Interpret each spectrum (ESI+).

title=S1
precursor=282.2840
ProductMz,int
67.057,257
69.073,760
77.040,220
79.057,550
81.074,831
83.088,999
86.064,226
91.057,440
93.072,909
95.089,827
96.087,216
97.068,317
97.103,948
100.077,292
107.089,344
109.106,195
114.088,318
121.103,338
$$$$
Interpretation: No formula scored well. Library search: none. Retention 9.4 min.

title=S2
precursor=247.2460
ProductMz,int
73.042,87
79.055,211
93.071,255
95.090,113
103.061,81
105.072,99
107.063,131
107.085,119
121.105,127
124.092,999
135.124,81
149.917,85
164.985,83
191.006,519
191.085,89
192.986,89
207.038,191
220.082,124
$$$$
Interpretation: No formula scored well. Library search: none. Retention 9.4 min.

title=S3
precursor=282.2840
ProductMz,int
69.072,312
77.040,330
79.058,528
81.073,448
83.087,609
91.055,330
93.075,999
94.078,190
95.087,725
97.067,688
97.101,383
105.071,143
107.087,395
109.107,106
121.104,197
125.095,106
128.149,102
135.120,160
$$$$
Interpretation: No formula scored well. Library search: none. Retention 9.4 min.

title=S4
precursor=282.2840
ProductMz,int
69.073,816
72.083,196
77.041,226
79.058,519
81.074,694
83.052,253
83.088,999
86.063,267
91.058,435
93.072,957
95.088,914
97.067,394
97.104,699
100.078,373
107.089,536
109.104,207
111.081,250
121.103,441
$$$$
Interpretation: No formula scored well. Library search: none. Retention 9.4 min.

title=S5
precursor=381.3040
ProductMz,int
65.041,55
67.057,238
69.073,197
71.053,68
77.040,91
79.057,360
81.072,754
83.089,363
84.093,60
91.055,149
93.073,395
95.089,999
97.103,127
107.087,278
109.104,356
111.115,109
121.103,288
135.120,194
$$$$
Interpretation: C23H41O4+; most likely C23H40O4 as [M+H]+. No structure assigned. Some main peaks are unassigned, so the spectrum may be mixed. Retention 9.8 min.

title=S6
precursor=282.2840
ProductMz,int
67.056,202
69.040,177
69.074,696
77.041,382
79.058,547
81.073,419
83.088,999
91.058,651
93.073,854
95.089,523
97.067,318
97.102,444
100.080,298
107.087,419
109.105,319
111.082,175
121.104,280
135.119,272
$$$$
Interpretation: No formula scored well. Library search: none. Retention 9.4 min.

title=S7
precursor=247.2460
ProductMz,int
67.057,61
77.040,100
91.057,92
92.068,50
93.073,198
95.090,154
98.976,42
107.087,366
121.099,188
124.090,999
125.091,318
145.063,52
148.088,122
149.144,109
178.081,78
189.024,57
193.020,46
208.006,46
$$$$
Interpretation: No formula scored well. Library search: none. Retention 9.5 min.

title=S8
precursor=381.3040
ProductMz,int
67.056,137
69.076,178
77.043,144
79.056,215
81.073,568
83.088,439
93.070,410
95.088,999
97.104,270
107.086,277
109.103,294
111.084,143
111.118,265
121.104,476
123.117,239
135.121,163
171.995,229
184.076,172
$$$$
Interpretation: C23H41O4+; most likely C23H40O4 as [M+H]+. No structure assigned. Some main peaks are unassigned, so the spectrum may be mixed. Retention 9.8 min.

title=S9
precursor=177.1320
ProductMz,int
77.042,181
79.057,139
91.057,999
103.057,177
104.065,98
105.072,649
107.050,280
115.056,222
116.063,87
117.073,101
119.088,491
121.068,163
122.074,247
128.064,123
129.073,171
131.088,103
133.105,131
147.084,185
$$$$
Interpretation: Precursor loses C4H8 to 121.068. No formula scored well. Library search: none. Retention 9.5 min.

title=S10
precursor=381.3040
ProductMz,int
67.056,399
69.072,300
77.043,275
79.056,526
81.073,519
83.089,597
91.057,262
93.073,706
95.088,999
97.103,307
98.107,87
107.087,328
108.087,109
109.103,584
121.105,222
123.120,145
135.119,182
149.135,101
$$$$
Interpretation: C23H41O4+; most likely C23H40O4 as [M+H]+. No structure assigned. Some main peaks are unassigned, so the spectrum may be mixed. Retention 9.8 min.

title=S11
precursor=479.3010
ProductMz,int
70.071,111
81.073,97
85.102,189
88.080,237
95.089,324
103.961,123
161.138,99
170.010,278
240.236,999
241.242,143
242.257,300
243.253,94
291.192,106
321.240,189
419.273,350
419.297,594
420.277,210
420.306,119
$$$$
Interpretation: Small ions: 170.010 C6H4NO5+, 85.102 C6H13+. No formula scored well. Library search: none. Retention 9.7 min.

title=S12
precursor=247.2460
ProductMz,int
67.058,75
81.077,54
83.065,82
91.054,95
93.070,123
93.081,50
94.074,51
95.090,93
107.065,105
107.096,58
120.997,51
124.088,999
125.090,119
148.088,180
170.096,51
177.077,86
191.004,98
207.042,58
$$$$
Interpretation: No formula scored well. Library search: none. Retention 9.4 min.

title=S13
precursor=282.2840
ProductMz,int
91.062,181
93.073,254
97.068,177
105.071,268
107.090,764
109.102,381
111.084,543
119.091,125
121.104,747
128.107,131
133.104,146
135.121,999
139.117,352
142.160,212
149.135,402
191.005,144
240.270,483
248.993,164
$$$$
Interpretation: No formula scored well. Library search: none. Retention 9.4 min.

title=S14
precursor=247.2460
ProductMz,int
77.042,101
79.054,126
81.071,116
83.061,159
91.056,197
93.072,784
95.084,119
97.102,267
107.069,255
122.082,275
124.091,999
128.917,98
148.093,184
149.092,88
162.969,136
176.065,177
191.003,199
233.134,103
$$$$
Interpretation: No formula scored well. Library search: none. Retention 9.4 min.

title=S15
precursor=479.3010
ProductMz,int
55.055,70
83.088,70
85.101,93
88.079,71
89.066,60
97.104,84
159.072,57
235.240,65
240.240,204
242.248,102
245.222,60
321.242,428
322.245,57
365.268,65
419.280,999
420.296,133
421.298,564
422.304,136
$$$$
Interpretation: Tentative composition C25H44NaO7+. Estimated probability 0.56. Retention 9.8 min.
Assigned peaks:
- m/z 421.298 C25H41O5+ (H3NaO2 lost)
- m/z 419.280 C23H40NaO5+ (C2H4O2 lost)
- m/z 365.268 C20H38NaO4+
- m/z 321.242 C18H34NaO3+
- m/z 85.101 C6H13+
- m/z 55.055 C4H7+

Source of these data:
Acquired on: Xevo G2 Q-Tof
Preparation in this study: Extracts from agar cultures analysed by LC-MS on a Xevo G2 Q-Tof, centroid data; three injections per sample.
Medium: LB
Run type: medium control
Title: Cocultivos B. velezensis contra patogenos B. glumae, G. graminis y R. solani
Tags: coculture
